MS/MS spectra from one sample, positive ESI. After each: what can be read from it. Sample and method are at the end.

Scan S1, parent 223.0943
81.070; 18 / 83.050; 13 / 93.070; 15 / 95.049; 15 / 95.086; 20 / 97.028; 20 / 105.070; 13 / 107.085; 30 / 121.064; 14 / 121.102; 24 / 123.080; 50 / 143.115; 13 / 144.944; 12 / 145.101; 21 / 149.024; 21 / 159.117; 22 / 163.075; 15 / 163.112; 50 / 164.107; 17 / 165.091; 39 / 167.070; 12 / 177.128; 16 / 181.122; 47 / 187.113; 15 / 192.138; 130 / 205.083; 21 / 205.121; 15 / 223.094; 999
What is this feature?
Composition C10H16NaO4+; not identified further. A better scan would help confirm this. Retention 289 s.

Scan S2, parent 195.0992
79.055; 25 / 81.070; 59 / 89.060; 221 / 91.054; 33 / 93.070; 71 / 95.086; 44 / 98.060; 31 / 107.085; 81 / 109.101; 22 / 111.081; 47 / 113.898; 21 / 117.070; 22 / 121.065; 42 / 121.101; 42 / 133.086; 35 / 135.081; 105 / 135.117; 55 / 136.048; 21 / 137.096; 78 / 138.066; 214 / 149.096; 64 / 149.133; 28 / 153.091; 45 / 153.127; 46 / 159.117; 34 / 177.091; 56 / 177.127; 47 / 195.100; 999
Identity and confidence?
Tentative composition C9H16NaO3+. Confidence 0.65. Retention 342 s.
Peak assignments: m/z 79.055 C6H7+; m/z 81.070 C6H9+; m/z 89.060 C4H9O2+; m/z 91.054 C7H7+; m/z 93.070 C7H9+; m/z 95.086 C7H11+; m/z 107.085 C8H11+ (loss of CH5NaO3); m/z 109.101 C8H13+ (loss of CH3NaO3); m/z 111.081 C7H11O+ (loss of C2H5NaO2); m/z 117.070 C9H9+ (loss of H7NaO3); m/z 121.065 C8H9O+ (loss of CH7NaO2); m/z 133.086 C6H13O3+ (loss of C3H3Na); m/z 135.081 C9H11O+ (loss of H5NaO2); m/z 137.096 C9H13O+ (loss of H3NaO2); m/z 153.091 C9H13O2+ (loss of H3NaO); m/z 195.100 C9H16NaO3+ (precursor)

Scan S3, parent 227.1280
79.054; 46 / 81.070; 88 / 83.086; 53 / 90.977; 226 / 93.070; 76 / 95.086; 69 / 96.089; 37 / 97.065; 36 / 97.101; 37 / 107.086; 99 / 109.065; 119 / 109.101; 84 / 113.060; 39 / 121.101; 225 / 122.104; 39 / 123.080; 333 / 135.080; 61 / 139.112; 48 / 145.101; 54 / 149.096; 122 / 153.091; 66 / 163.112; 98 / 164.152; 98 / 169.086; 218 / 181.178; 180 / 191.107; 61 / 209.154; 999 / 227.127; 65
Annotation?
Likely formula C12H18O4 ([M+H]+, ion C12H19O4+). Much of the strong signal is not assigned to this ion. Retention 428 s.

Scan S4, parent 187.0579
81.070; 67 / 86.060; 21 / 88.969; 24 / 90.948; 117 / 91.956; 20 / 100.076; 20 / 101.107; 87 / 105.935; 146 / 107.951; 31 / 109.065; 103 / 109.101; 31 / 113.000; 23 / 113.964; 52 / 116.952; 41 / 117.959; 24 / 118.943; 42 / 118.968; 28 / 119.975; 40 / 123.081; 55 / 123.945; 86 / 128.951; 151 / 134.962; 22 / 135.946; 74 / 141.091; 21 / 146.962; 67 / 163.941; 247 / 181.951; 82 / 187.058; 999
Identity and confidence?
Tentative composition C6H12NaO5+. Another ion of the same compound would help confirm this. Retention 62 s.

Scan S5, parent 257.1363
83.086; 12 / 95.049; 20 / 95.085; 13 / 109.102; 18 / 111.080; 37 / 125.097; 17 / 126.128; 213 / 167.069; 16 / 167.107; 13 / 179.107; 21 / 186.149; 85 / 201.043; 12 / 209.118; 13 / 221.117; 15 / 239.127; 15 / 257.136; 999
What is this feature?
Small ions: 126.128 C8H16N+, 95.085 C7H11+, 83.086 C6H11+. Retention 277 s.

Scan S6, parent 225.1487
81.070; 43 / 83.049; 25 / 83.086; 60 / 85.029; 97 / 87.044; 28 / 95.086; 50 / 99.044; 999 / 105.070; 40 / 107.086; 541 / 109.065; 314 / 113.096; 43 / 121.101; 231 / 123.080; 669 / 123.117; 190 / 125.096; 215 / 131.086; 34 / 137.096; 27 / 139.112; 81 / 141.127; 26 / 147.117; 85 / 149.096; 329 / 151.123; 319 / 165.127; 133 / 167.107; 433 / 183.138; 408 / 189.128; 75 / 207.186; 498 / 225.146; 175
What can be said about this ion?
Likely formula C13H20O3 ([M+H]+, ion C13H21O3+). Confidence 0.80. Retention 248 s.
Peak assignments: m/z 81.070 C6H9+; m/z 83.086 C6H11+; m/z 85.029 C4H5O2+; m/z 95.086 C7H11+; m/z 99.044 C5H7O2+; m/z 107.086 C8H11+; m/z 109.065 C7H9O+; m/z 113.096 C7H13O+; m/z 123.080 C8H11O+; m/z 123.117 C9H15+; m/z 125.096 C8H13O+; m/z 139.112 C9H15O+ (loss of C4H6O2); m/z 147.117 C11H15+ (loss of C2H6O3); m/z 149.096 C10H13O+ (loss of C3H8O2); m/z 165.127 C11H17O+ (loss of C2H4O2); m/z 167.107 C10H15O2+ (loss of C3H6O); m/z 183.138 C11H19O2+ (loss of C2H2O); m/z 189.128 C13H17O+ (loss of 2 H2O)

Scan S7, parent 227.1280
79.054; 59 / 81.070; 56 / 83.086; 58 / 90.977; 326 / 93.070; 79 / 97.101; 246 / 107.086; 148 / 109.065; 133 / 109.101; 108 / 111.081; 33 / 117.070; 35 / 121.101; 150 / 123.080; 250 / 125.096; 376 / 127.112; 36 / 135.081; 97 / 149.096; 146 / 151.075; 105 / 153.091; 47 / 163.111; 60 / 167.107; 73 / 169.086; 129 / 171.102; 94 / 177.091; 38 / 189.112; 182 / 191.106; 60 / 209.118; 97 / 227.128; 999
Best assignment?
Likely formula C12H18O4 ([M+H]+, ion C12H19O4+). Confidence 0.79. Retention 314 s.
Chance of each structure for C12H18O4 [M+H]+: C#CCOC(=O)CCCCCCCC(=O)O (in silico) (0.13); bis(prop-2-enyl) hexanedioate, C=CCOC(=O)CCCCC(=O)OCC=C (0.04); something else (0.83)
Peak assignments: m/z 79.054 C6H7+; m/z 81.070 C6H9+; m/z 83.086 C6H11+; m/z 93.070 C7H9+; m/z 97.101 C7H13+; m/z 107.086 C8H11+; m/z 109.065 C7H9O+; m/z 109.101 C8H13+; m/z 111.081 C7H11O+; m/z 117.070 C9H9+; m/z 123.080 C8H11O+; m/z 125.096 C8H13O+; m/z 127.112 C8H15O+; m/z 135.081 C9H11O+ (loss of C3H8O3); m/z 149.096 C10H13O+ (loss of C2H6O3); m/z 151.075 C9H11O2+ (loss of C3H8O2); m/z 153.091 C9H13O2+ (loss of C3H6O2); m/z 163.111 C11H15O+ (loss of CH2O2 + H2O); m/z 167.107 C10H15O2+ (loss of C2H4O2); m/z 169.086 C9H13O3+ (loss of C3H6O); m/z 171.102 C9H15O3+ (loss of C3H4O); m/z 177.091 C11H13O2+ (loss of CH6O2); m/z 189.112 C9H17O4+ (loss of C3H2); m/z 191.106 C12H15O2+ (loss of 2 H2O); m/z 209.118 C12H17O3+ (loss of H2O); m/z 227.128 C12H19O4+ (precursor)

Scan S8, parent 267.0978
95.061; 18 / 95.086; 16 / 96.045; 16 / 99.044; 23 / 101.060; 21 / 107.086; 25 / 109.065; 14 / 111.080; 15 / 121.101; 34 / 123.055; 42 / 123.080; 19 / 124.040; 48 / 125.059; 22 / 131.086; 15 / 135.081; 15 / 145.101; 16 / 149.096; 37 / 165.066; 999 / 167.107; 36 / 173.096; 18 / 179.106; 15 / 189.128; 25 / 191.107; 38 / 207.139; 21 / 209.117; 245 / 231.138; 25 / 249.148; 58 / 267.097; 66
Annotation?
Tentative composition C12H15N2O5+. Confidence 0.51. Retention 323 s.
Peak assignments: m/z 123.055 C6H7N2O+; m/z 124.040 C6H6NO2+; m/z 165.066 C8H9N2O2+; m/z 267.097 C12H15N2O5+ (precursor)

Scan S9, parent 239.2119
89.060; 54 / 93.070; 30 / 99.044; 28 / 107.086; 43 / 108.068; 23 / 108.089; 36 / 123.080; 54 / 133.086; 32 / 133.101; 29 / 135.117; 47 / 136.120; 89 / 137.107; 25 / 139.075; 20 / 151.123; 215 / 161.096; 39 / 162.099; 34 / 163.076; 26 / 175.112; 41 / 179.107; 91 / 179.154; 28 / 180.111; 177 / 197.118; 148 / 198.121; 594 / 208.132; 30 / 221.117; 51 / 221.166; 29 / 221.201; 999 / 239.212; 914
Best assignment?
Likely formula C14H26N2O ([M+H]+, ion C14H27N2O+). Confidence 0.80. Retention 315 s.
Peak assignments: m/z 107.086 C8H11+; m/z 123.080 C8H11O+; m/z 135.117 C10H15+; m/z 151.123 C9H15N2+ (loss of C5H12O); m/z 221.201 C14H25N2+ (loss of H2O); m/z 239.212 C14H27N2O+ (precursor)

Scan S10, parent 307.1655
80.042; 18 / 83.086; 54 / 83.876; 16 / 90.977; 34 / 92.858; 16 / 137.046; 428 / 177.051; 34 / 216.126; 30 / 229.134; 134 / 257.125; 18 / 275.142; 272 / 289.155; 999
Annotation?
Mass differences fit H2O to 289.155. Small ions: 83.086 C6H11+. Retention 248 s.

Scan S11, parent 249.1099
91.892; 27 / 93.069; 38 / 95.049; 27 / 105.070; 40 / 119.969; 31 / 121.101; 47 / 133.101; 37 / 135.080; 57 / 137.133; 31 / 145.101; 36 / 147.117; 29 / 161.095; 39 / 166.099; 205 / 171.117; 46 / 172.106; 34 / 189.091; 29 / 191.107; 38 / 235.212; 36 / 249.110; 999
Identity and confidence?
Likely formula C12H18O4 ([M+Na]+, ion C12H18NaO4+). Another ion of the same compound would help confirm this. Confidence 0.80. Retention 398 s.
Peak assignments: m/z 93.069 C7H9+; m/z 95.049 C6H7O+; m/z 105.070 C8H9+; m/z 133.101 C10H13+; m/z 135.080 C9H11O+; m/z 137.133 C10H17+; m/z 145.101 C11H13+; m/z 147.117 C11H15+; m/z 161.095 C11H13O+ (loss of CH5NaO3); m/z 166.099 C10H14O2+•; m/z 189.091 C12H13O2+ (loss of H5NaO2); m/z 191.107 C12H15O2+ (loss of H3NaO2); m/z 249.110 C12H18NaO4+ (precursor)

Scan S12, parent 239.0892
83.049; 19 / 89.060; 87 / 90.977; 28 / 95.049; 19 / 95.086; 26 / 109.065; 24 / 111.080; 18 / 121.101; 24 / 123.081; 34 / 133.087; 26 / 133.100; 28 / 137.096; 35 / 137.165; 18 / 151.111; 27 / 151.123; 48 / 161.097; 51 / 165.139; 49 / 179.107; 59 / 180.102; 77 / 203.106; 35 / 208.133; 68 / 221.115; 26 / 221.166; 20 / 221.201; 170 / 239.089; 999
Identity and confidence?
Composition C10H16NaO5+; not identified further. Another ion of the same compound would help confirm this. Retention 303 s.

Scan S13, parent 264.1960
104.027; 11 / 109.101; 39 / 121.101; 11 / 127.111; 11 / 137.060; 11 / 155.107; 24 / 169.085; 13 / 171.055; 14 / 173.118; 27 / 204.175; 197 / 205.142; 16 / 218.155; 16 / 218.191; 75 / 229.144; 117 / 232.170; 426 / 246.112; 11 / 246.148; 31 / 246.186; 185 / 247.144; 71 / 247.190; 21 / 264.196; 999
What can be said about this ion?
Likely formula C16H25NO2 ([M+H]+, ion C16H26NO2+). Confidence 0.80. Retention 339 s.
Chance of each structure for C16H25NO2 [M+H]+: Lycodoline, CC1CC2CC(=O)C3CCCN4CCCC2(O)C34C1 (0.15); Fawcettimine, CC1CC2CC(=O)C3CCCN4CCCC23C4(O)C1 (0.11); CC1CCC2(O)N3CCCC4C(=O)CC1C42CCC3 (0.04); CC1CC2CC3OC24C(O)CCN2CCCC3C24C1 (0.03); something else (0.67)
Peak assignments: m/z 109.101 C8H13+; m/z 155.107 C9H15O2+; m/z 204.175 C14H22N+ (loss of C2H4O2); m/z 218.191 C15H24N+ (loss of CH2O2); m/z 232.170 C15H22NO+ (loss of CH4O); m/z 246.186 C16H24NO+ (loss of H2O); m/z 264.196 C16H26NO2+ (precursor)

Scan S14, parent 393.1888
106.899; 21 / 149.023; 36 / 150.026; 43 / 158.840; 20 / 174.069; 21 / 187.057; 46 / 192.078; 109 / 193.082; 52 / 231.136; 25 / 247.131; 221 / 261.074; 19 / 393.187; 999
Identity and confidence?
Likely formula C19H30O7 ([M+Na]+, ion C19H30NaO7+). Confidence 0.74. Retention 325 s.
Peak assignments: m/z 149.023 C8H5O3+; m/z 187.057 C6H12NaO5+; m/z 192.078 C11H12O3+•; m/z 231.136 C13H20NaO2+; m/z 247.131 C13H20NaO3+; m/z 261.074 C12H14NaO5+; m/z 393.187 C19H30NaO7+ (precursor)

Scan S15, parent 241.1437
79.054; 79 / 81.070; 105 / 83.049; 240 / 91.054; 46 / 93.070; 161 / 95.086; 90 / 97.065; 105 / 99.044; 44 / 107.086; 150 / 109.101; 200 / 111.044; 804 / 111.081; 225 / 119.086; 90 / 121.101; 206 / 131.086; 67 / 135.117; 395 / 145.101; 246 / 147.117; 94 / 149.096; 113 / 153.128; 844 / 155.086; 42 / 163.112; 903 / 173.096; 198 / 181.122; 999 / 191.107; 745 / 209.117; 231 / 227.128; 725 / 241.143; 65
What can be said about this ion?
Likely formula C13H20O4 ([M+H]+, ion C13H21O4+). Confidence 0.72. Retention 438 s.
Chance of each structure for C13H20O4 [M+H]+: methyl 7-(3-hydroxy-5-oxocyclopenten-1-yl)heptanoate, COC(=O)CCCCCCC1=CC(O)CC1=O (0.09); methyl 7-(2,5-dioxocyclopentyl)heptanoate, COC(=O)CCCCCCC1C(=O)CCC1=O (0.09); methyl 7-(2-methyl-5-oxo-2H-furan-4-yl)heptanoate, COC(=O)CCCCCCC1=CC(C)OC1=O (0.04); methyl 7-(4-hydroxy-5-oxocyclopenten-1-yl)heptanoate, COC(=O)CCCCCCC1=CCC(O)C1=O (0.04); something else (0.74)
Peak assignments: m/z 79.054 C6H7+; m/z 81.070 C6H9+; m/z 83.049 C5H7O+; m/z 91.054 C7H7+; m/z 93.070 C7H9+; m/z 95.086 C7H11+; m/z 97.065 C6H9O+; m/z 99.044 C5H7O2+; m/z 107.086 C8H11+; m/z 109.101 C8H13+; m/z 111.044 C6H7O2+; m/z 111.081 C7H11O+; m/z 119.086 C9H11+; m/z 131.086 C10H11+; m/z 135.117 C10H15+; m/z 145.101 C11H13+ (loss of C2H8O4); m/z 147.117 C11H15+ (loss of C2H6O4); m/z 149.096 C10H13O+ (loss of C3H8O3); m/z 153.128 C10H17O+ (loss of C3H4O3); m/z 155.086 C12H11+ (loss of CH10O4); m/z 163.112 C11H15O+ (loss of C2H6O3); m/z 173.096 C12H13O+ (loss of CH8O3); m/z 181.122 C11H17O2+ (loss of C2H4O2); m/z 191.107 C12H15O2+ (loss of CH6O2); m/z 209.117 C12H17O3+ (loss of CH4O); m/z 227.128 C12H19O4+ (loss of CH2); m/z 241.143 C13H21O4+ (precursor)

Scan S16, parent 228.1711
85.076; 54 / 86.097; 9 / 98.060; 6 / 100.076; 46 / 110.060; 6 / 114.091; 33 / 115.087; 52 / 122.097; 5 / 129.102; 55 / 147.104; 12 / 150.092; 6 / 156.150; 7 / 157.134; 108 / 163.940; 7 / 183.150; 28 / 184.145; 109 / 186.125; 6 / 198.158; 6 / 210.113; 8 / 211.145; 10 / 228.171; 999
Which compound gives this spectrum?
Tentative composition C11H22N3O2+. This spectrum alone may not be enough to confirm it. Confidence 0.55. Retention 60 s.
Peak assignments: m/z 85.076 C4H9N2+; m/z 86.097 C5H12N+; m/z 98.060 C5H8NO+; m/z 100.076 C5H10NO+; m/z 110.060 C6H8NO+; m/z 114.091 C6H12NO+; m/z 115.087 C5H11N2O+; m/z 122.097 C8H12N+; m/z 129.102 C6H13N2O+ (loss of C5H9NO); m/z 147.104 C10H13N+•; m/z 150.092 C9H12NO+ (loss of C2H10N2O); m/z 156.150 C8H18N3+ (loss of C3H4O2); m/z 157.134 C8H17N2O+ (loss of C3H5NO); m/z 183.150 C10H19N2O+ (loss of CH3NO); m/z 184.145 C9H18N3O+ (loss of C2H4O); m/z 186.125 C8H16N3O2+ (loss of C3H6); m/z 211.145 C11H19N2O2+ (loss of NH3); m/z 228.171 C11H22N3O2+ (precursor)

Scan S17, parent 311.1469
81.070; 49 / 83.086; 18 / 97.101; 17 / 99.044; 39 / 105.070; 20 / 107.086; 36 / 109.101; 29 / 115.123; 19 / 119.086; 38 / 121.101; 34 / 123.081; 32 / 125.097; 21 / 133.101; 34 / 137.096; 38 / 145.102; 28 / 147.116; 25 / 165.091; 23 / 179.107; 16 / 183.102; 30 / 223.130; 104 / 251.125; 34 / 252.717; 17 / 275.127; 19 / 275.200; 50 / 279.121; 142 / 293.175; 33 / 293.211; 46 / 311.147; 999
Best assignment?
Likely formula C14H24O6 ([M+Na]+, ion C14H24NaO6+). Confidence 0.85. Retention 436 s.
Peak assignments: m/z 81.070 C6H9+; m/z 83.086 C6H11+; m/z 97.101 C7H13+; m/z 99.044 C5H7O2+; m/z 105.070 C8H9+; m/z 107.086 C8H11+; m/z 109.101 C8H13+; m/z 119.086 C9H11+; m/z 123.081 C8H11O+; m/z 125.097 C8H13O+; m/z 133.101 C10H13+; m/z 137.096 C9H13O+; m/z 145.102 C11H13+; m/z 147.116 C11H15+; m/z 165.091 C10H13O2+; m/z 179.107 C11H15O2+; m/z 183.102 C10H15O3+; m/z 223.130 C11H20NaO3+ (loss of C3H4O3); m/z 279.121 C13H20NaO5+ (loss of CH4O); m/z 311.147 C14H24NaO6+ (precursor)

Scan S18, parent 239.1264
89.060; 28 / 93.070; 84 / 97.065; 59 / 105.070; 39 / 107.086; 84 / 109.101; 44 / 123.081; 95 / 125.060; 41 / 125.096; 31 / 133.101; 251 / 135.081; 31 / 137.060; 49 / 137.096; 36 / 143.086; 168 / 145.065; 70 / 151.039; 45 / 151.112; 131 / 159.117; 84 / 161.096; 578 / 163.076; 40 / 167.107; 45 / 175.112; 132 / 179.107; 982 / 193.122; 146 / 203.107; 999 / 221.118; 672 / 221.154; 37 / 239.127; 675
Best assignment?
Tentative composition C11H20NaO4+. Another ion of the same compound would help confirm this. Confidence 0.58. Retention 396 s.
Peak assignments: m/z 93.070 C7H9+; m/z 97.065 C6H9O+; m/z 107.086 C8H11+; m/z 109.101 C8H13+; m/z 123.081 C8H11O+; m/z 125.060 C7H9O2+; m/z 133.101 C10H13+; m/z 137.060 C8H9O2+; m/z 143.086 C11H11+ (loss of H9NaO4); m/z 151.112 C10H15O+ (loss of CH5NaO3); m/z 161.096 C11H13O+ (loss of H7NaO3); m/z 167.107 C10H15O2+ (loss of CH5NaO2); m/z 179.107 C11H15O2+ (loss of H5NaO2); m/z 239.127 C11H20NaO4+ (precursor)

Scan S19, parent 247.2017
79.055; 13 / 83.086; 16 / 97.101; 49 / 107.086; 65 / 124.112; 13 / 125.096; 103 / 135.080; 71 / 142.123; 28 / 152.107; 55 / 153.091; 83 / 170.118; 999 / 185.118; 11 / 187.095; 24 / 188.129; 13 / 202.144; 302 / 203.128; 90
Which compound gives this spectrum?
Tentative composition C12H27N2O3+. Confidence 0.63. Retention 343 s.
Peak assignments: m/z 97.101 C7H13+; m/z 107.086 C8H11+; m/z 125.096 C8H13O+; m/z 135.080 C9H11O+; m/z 152.107 C9H14NO+ (loss of C3H13NO2); m/z 170.118 C9H16NO2+ (loss of C3H11NO); m/z 202.144 C10H20NO3+ (loss of C2H7N)

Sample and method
MS platform: Q Exactive
Preparation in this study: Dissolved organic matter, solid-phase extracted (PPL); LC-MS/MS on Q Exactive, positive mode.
This injection: material: dissolved organic matter; method: Q Exactive, positive mode, MS2
Title: DOM Interlab-LCMS Lab1
Tags: DOM, Interlab compariso
